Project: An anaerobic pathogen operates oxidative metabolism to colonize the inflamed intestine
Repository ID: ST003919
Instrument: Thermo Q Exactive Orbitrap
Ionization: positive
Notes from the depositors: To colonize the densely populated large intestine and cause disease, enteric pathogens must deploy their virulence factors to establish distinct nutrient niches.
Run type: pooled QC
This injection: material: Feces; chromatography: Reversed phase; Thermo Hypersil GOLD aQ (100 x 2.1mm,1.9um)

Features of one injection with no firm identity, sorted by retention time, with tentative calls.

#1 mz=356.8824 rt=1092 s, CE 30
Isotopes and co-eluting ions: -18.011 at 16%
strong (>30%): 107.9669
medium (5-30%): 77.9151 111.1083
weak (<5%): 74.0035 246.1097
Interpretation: Likely inorganic or metal-containing ion.

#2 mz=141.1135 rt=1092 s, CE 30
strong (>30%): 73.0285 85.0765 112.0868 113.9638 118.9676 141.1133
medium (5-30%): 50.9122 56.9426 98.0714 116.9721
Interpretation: The ion is C6H13N4+. Some main peaks are unassigned, so the spectrum may be mixed. The spectrum may be mixed.

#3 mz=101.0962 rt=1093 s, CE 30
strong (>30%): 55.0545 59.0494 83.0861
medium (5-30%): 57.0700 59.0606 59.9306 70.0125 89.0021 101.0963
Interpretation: C6H13O+; most likely C6H12O as [M+H]+. No structure assigned. The spectrum may be mixed.
Fragment ions: 101.0963: C6H13O+ precursor | 83.0861: C6H11+ (loss of H2O) | 59.0494: C3H7O+ (loss of C3H6) | 57.0700: C4H9+ (loss of C2H4O) | 55.0545: C4H7+ (loss of C2H6O)
Chance of each structure for C6H12O [M+H]+: 0.34 Methyl isobutyl ketone, CC(=O)CC(C)C | 0.03 3-Hexen-1-ol, CCC=CCCO | 0.03 Ethyl isopropyl ketone, CCC(=O)C(C)C | 0.60 something else

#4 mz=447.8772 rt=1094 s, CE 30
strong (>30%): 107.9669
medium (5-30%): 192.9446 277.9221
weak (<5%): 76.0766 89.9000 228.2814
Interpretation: Reads as salt cluster ion (N5O15Na6+).

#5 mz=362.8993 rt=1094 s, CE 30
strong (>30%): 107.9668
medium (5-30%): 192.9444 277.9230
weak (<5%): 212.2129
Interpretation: Reads as salt cluster ion (N4O12Na5+).

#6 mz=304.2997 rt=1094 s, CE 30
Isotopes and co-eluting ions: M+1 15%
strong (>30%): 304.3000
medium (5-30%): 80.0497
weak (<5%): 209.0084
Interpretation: The ion is C21H38N+. Likely class: Pyridines and derivatives. This scan alone may not settle the call.
Fragment ions: 304.3000: C21H38N+ precursor | 80.0497: C5H6N+

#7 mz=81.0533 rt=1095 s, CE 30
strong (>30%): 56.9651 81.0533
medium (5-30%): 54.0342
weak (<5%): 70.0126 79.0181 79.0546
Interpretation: No formula scored well. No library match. The spectrum may be mixed.

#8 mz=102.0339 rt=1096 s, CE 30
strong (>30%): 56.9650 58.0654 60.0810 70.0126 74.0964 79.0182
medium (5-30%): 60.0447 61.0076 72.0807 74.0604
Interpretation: No formula scored well. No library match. The spectrum may be mixed.

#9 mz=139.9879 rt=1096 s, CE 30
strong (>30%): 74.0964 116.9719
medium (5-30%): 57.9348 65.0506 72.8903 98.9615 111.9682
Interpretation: Likely inorganic or metal-containing ion. This scan alone may not settle the call.

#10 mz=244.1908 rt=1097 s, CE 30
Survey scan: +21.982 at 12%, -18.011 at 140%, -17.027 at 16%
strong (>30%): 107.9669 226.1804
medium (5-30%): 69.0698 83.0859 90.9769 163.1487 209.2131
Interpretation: C13H26NO3+; most likely C13H25NO3 as [M+H]+. No structure assigned. Some main peaks are unassigned, so the spectrum may be mixed.

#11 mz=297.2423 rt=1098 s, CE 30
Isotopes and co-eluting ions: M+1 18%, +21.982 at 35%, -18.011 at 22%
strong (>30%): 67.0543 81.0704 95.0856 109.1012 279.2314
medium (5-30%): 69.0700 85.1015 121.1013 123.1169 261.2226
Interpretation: The ion is C18H33O3+. This scan alone may not settle the call.
Fragment ions: 279.2314: C18H31O2+ (loss of H2O) | 123.1169: C9H15+ (loss of C9H18O3) | 121.1013: C9H13+ (loss of C9H20O3) | 109.1012: C8H13+ (loss of C10H20O3) | 95.0856: C7H11+ | 85.1015: C6H13+ | 81.0704: C6H9+ | 69.0700: C5H9+ | 67.0543: C5H7+

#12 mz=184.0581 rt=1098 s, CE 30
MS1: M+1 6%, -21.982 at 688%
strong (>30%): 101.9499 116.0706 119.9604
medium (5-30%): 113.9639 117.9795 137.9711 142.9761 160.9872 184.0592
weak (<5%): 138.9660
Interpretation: Likely inorganic or metal-containing ion.

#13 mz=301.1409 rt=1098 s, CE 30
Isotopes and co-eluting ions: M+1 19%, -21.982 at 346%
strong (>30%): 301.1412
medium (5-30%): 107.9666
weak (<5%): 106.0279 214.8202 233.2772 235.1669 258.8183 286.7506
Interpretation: Ion formula probably C16H22NaO4+. This scan alone may not settle the call.

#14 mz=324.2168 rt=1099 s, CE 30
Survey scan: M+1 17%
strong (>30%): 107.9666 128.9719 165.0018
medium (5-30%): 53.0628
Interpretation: Ion formula probably C18H30NO4+. Some main peaks are unassigned, so the spectrum may be mixed.

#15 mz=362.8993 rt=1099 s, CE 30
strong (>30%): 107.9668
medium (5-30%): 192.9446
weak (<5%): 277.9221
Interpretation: Reads as salt cluster ion (N4O12Na5+).

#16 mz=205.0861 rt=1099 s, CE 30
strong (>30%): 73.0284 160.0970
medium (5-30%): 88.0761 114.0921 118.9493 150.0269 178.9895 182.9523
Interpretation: Ion formula probably C12H13O3+. Some main peaks are unassigned, so the spectrum may be mixed. The spectrum may be mixed.

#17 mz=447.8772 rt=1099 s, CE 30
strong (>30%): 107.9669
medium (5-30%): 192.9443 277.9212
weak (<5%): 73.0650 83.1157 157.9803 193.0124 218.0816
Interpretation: Reads as salt cluster ion (N5O15Na6+).

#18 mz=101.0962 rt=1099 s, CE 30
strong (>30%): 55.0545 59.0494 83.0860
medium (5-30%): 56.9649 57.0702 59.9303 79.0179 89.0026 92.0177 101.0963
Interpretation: C6H13O+; most likely C6H12O as [M+H]+. No structure assigned. The spectrum may be mixed.
Fragment ions: 101.0963: C6H13O+ precursor | 83.0860: C6H11+ (loss of H2O) | 59.0494: C3H7O+ (loss of C3H6) | 57.0702: C4H9+ (loss of C2H4O) | 55.0545: C4H7+ (loss of C2H6O)
Chance of each structure for C6H12O [M+H]+: 0.34 Methyl isobutyl ketone, CC(=O)CC(C)C | 0.03 3-Hexen-1-ol, CCC=CCCO | 0.03 Ethyl isopropyl ketone, CCC(=O)C(C)C | 0.60 something else

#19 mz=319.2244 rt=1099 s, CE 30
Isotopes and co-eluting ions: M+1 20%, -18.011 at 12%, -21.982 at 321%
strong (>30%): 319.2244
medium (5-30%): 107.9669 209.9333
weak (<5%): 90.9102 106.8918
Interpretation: The ion is C18H32NaO3+. This ion alone may not settle the call.

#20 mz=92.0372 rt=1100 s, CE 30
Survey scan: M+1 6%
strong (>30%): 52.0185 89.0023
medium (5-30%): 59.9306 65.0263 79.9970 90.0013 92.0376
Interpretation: Neutral losses: HCN to 65.0263. By mass alone: 52.0185 C3H2N+. No formula scored well. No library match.

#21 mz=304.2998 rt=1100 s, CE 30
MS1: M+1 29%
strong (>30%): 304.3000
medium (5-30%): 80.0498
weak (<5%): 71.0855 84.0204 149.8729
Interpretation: [M]+ of C21H38N; probably Cetylpyridinium, CCCCCCCCCCCCCCCC[n+]1ccccc1 or a near isomer. Likely class: Pyridines and derivatives.
Fragment ions: 304.3000: C21H38N+ precursor | 80.0498: C5H6N+ | 71.0855: C5H11+
Chance of each structure for C21H38N [M]+: 0.48 Cetylpyridinium, CCCCCCCCCCCCCCCC[n+]1ccccc1 | 0.03 1-[(4S)-4-methylpentadecyl]pyridin-1-ium, CCCCCCCCCCCC(C)CCC[n+]1ccccc1 | 0.03 1-(3-methylpentadecyl)pyridin-1-ium, CCCCCCCCCCCCC(C)CC[n+]1ccccc1 | 0.46 something else

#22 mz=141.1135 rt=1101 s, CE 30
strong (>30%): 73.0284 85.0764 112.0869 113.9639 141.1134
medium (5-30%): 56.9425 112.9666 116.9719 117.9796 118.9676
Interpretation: The ion is C6H13N4+. Some main peaks are unassigned, so the spectrum may be mixed. The spectrum may be mixed.

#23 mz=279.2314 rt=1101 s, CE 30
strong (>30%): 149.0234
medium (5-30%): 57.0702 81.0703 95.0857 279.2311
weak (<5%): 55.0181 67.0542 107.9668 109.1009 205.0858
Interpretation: The ion is C18H31O2+. Some main peaks are unassigned, so the spectrum may be mixed. The spectrum may be mixed.

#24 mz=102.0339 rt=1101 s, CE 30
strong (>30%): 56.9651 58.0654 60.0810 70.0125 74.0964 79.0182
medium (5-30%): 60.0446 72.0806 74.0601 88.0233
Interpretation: No formula scored well. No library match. The spectrum may be mixed.

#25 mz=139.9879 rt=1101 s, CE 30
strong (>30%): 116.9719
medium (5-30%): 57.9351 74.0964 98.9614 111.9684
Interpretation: Likely inorganic or metal-containing ion.

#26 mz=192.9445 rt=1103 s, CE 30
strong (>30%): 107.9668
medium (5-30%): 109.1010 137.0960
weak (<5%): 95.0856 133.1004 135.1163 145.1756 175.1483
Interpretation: No formula scored well. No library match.

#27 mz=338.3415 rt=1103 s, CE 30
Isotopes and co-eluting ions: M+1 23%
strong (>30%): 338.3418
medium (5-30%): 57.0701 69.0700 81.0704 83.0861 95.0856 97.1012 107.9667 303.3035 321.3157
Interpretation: Tentatively the lipid FA 22:1 amide (C22H43NO, [M+H]+).
Fragment ions: 338.3418: C22H44NO+ precursor | 321.3157: C22H41O+ (loss of NH3) | 97.1012: C7H13+ | 95.0856: C7H11+ | 83.0861: C6H11+ | 81.0704: C6H9+ | 69.0700: C5H9+ | 57.0701: C4H9+

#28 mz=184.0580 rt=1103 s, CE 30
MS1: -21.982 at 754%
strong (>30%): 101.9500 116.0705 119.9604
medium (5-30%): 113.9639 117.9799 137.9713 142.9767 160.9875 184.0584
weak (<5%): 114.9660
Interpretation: Likely inorganic or metal-containing ion.

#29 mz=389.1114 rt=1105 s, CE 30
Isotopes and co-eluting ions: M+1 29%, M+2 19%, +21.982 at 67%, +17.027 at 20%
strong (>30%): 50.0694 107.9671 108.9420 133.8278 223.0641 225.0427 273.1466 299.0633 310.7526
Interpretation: Ion formula probably C20H16F3N2O3+. Some main peaks are unassigned, so the spectrum may be mixed.

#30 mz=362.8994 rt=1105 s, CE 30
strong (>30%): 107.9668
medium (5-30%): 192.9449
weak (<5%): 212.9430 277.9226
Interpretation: Reads as salt cluster ion (N4O12Na5+).
